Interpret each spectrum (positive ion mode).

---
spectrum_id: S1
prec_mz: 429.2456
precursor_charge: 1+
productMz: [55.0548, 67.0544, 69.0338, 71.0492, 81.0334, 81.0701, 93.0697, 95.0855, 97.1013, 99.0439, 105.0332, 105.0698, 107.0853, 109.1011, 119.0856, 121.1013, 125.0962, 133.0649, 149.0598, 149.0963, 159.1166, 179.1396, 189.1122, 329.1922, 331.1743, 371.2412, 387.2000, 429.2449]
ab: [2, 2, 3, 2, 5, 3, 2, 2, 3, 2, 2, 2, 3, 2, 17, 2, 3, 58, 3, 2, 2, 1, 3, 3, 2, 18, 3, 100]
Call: Fragments with one fitting formula: 125.0962 C8H13O+, 119.0856 C9H11+, 107.0853 C8H11+, 97.1013 C7H13+, 81.0701 C6H9+, 81.0334 C5H5O+. Tentative formulas, best first: C26H37O3S+ (score 0.37, explains 92%). Retention 4.3 min.

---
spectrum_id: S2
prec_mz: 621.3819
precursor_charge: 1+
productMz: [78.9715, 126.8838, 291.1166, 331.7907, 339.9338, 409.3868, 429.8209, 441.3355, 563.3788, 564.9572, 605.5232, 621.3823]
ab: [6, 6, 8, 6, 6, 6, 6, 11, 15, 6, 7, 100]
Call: Ion formula probably C29H58NaO12+. Another ion of the same compound would help confirm this. Retention 4.3 min.

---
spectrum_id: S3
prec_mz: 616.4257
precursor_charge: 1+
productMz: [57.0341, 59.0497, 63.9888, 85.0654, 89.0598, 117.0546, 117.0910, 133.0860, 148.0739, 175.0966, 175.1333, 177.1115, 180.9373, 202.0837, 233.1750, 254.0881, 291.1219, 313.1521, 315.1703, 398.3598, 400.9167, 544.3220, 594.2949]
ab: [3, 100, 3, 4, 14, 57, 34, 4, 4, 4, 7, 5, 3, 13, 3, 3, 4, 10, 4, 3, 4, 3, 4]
ion: [null, "C3H7O+", null, null, "C4H9O2+", "C5H9O3+", "C6H13O2+", null, null, "C8H15O4+", "C9H19O3+", "C8H17O4+", null, null, null, null, "C16H19O5+", "C15H23NO6+•", null, null, null, null, null]
Call: Likely formula C29H58O12 ([M+NH4]+, ion C29H62NO12+). Retention 4.3 min.
Structure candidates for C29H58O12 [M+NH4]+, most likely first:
  CC(O)COC(C)COC(C)COC(C)COC(C)COC(C)COC(C)COC(C)COC(C)COCC(=O)O (in silico): 0.14
  CC(CO)OCC(C)OCC(C)OCC(C)OCC(C)OCC(C)OCC(C)OCC(C)OCC(C)OCC(=O)O (in silico): 0.04
  none of these: 0.82

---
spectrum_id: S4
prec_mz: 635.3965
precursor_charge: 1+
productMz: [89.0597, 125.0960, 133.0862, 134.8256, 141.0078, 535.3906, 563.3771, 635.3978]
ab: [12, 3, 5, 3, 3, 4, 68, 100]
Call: Fragments with one fitting formula: 133.0862 C6H13O3+, 89.0597 C4H9O2+. Commonly read as 89.0597 (polyethylene glycol unit), though other structures fit. Retention 4.5 min.

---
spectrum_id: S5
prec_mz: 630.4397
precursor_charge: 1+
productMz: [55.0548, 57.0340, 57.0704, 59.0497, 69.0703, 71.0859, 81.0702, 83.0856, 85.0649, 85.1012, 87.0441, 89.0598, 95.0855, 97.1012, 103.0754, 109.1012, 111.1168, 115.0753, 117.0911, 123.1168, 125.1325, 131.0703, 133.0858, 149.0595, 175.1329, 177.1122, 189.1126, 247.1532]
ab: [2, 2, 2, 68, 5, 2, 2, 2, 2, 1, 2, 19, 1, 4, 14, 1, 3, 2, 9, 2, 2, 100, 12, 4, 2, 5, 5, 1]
ion: [null, null, null, "C3H7O+", "C5H9+", null, null, null, null, null, null, "C4H9O2+", null, null, "C5H11O2+", null, null, null, "C6H13O2+", null, null, "C6H11O3+", "C6H13O3+", null, null, "C8H17O4+", "C9H17O4+", null]
Call: Ion formula probably C30H64NO12+. Retention 4.5 min.

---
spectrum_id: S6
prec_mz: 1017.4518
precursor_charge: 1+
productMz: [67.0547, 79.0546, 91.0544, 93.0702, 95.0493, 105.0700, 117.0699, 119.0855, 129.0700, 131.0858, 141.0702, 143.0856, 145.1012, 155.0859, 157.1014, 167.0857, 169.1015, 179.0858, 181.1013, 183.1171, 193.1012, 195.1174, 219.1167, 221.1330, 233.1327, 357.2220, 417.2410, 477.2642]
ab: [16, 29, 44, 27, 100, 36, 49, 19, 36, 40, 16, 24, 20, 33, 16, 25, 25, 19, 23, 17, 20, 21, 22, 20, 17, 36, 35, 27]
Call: Fragments with one fitting formula: 169.1015 C13H13+, 157.1014 C12H13+, 155.0859 C12H11+, 145.1012 C11H13+, 143.0856 C11H11+, 141.0702 C11H9+, 131.0858 C10H11+, 129.0700 C10H9+, 119.0855 C9H11+, 117.0699 C9H9+, 105.0700 C8H9+, 95.0493 C6H7O+, 93.0702 C7H9+, 91.0544 C7H7+, 79.0546 C6H7+, 67.0547 C5H7+. Commonly read as 91.0544 (benzyl or tropylium), though other structures fit. Retention 4.9 min.

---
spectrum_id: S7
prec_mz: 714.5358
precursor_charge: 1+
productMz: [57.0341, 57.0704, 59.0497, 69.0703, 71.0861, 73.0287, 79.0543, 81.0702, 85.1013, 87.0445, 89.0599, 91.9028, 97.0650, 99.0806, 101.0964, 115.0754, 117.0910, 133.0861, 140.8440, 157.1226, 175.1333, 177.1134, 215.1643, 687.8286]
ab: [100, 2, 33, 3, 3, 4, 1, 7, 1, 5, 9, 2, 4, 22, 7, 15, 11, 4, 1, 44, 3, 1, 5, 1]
ion: ["C3H5O+", null, "C3H7O+", null, null, "C3H5O2+", null, "C6H9+", null, "C4H7O2+", "C4H9O2+", null, "C6H9O+", "C6H11O+", "C6H13O+", "C6H11O2+", "C6H13O2+", null, null, "C9H17O2+", null, null, "C12H23O3+", null]
Call: Ion formula probably C36H76NO12+. Retention 5.8 min.
Structure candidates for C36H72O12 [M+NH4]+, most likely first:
  C=CCOCC(C)OCC(C)OCC(C)OCC(C)OCC(C)OCC(C)OCC(C)OCC(C)OCC(C)OCC(C)OCC(C)O (in silico): 0.14
  none of these: 0.86

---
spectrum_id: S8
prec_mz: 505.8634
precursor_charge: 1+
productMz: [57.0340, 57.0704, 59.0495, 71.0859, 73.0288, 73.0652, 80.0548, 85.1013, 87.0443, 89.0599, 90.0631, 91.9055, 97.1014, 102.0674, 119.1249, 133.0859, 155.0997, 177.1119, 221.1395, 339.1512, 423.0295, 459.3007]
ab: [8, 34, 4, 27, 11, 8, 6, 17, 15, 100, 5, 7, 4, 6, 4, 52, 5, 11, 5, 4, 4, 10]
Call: Fragments with one fitting formula: 133.0859 C6H13O3+, 89.0599 C4H9O2+, 87.0443 C4H7O2+, 85.1013 C6H13+, 73.0652 C4H9O+, 73.0288 C3H5O2+, 71.0859 C5H11+, 57.0704 C4H9+, 57.0340 C3H5O+. Commonly read as 133.0859 (polyethylene glycol unit), 89.0599 (polyethylene glycol unit), though other structures fit. Retention 5.9 min.

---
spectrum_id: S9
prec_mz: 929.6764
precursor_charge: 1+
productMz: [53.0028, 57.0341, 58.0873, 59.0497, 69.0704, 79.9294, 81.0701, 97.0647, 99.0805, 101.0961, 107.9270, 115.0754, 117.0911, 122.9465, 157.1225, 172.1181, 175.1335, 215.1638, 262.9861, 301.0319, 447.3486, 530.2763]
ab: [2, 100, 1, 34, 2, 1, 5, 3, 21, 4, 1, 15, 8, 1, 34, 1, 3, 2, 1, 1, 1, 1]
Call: Fragments with one fitting formula: 157.1225 C9H17O2+, 117.0911 C6H13O2+, 115.0754 C6H11O2+, 99.0805 C6H11O+, 59.0497 C3H7O+, 57.0341 C3H5O+. Retention 6.5 min.

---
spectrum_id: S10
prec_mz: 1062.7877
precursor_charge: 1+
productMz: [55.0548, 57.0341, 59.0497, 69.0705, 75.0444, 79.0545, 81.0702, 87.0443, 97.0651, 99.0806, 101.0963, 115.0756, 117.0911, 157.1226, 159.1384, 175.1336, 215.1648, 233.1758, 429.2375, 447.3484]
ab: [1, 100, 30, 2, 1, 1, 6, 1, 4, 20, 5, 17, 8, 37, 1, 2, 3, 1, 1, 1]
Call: Fragments with one fitting formula: 157.1226 C9H17O2+, 117.0911 C6H13O2+, 115.0756 C6H11O2+, 99.0806 C6H11O+, 81.0702 C6H9+, 59.0497 C3H7O+, 57.0341 C3H5O+. Retention 6.8 min.

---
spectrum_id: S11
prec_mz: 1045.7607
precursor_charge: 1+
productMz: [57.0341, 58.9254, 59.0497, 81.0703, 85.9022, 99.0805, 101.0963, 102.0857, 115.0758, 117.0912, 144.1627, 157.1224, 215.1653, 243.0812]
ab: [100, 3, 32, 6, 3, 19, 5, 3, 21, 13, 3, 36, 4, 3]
ion: ["C3H5O+", null, "C3H7O+", "C6H9+", null, "C6H11O+", "C6H13O+", null, "C6H11O2+", "C6H13O2+", null, "C9H17O2+", "C12H23O3+", null]
Call: Ion formula probably C54H109O18+. Likely class: Organooxygen compounds. Retention 6.8 min.
Structure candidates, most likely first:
  C=CCOCC(C)OCC(C)OCC(C)OCC(C)OCC(C)OCC(C)OCC(C)OCC(C)O as [2M+H]+ (in silico): 0.06
  C=CCOC(C)COC(C)COC(C)COC(C)COC(C)COC(C)COC(C)COC(C)CO as [2M+H]+ (in silico): 0.05
  CC(O)COC(C)COC(C)COC(C)COC(C)COC(C)COC(C)COC(C)COC(C)COC(C)COC(C)COC(C)COC(C)COC(C)COC(C)COC(C)COC(C)COC(C)CO as [M+H-H2O]+: 0.04
  none of these: 0.85

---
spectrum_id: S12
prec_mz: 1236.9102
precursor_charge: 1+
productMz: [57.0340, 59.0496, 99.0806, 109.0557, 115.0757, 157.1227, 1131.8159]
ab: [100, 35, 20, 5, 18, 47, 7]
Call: Fragments with one fitting formula: 157.1227 C9H17O2+, 115.0757 C6H11O2+, 99.0806 C6H11O+, 59.0496 C3H7O+, 57.0340 C3H5O+. Retention 7.2 min.

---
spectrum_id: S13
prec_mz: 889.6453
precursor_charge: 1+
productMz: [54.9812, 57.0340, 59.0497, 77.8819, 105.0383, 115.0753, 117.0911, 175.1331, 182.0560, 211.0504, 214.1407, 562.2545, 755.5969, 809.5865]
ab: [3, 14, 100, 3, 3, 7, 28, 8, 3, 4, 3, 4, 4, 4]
ion: [null, "C3H5O+", "C3H7O+", null, null, "C6H11O2+", "C6H13O2+", "C9H19O3+", null, null, null, null, null, null]
Call: [M+H]+ of C45H92O16; best candidate, uncertain: CC(O)COC(C)COC(C)COC(C)COC(C)COC(C)COC(C)COC(C)COC(C)COC(C)COC(C)COC(C)COC(C)COC(C)COC(C)CO. Retention 7.2 min.
Structure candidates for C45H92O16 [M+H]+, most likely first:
  CC(O)COC(C)COC(C)COC(C)COC(C)COC(C)COC(C)COC(C)COC(C)COC(C)COC(C)COC(C)COC(C)COC(C)COC(C)CO: 0.64
  none of these: 0.36

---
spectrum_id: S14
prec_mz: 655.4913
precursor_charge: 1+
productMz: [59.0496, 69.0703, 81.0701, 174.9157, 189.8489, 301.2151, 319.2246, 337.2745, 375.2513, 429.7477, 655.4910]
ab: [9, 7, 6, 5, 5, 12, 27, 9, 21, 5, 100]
ion: ["C3H7O+", "C5H9+", "C6H9+", null, null, "C18H30NaO2+", "C18H32NaO3+", "C21H37O3+", "C21H36NaO4+", null, "C39H68NaO6+ (precursor)"]
Call: Ion formula probably C39H68NaO6+. Retention 7.6 min.

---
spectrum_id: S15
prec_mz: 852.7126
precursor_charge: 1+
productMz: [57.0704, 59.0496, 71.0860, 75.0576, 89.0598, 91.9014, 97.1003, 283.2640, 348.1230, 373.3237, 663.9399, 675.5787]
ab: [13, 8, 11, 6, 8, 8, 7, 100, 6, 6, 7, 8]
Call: Fragments with one fitting formula: 89.0598 C4H9O2+, 71.0860 C5H11+, 59.0496 C3H7O+, 57.0704 C4H9+. Retention 8.4 min.

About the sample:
Organism: Homo sapiens
Instrument: Q Exactive
Preparation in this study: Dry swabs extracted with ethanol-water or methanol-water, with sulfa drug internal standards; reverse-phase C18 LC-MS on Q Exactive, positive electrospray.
This injection: time: day 12; method: C18 reverse phase, positive ESI, Q Exactive; material: feces swab; clinical group: Staphylococcus aureus device infection; extract: ethanol-water (9:1); treatment: bacteriophage therapy with antibiotics
Data set: Bacteriophage
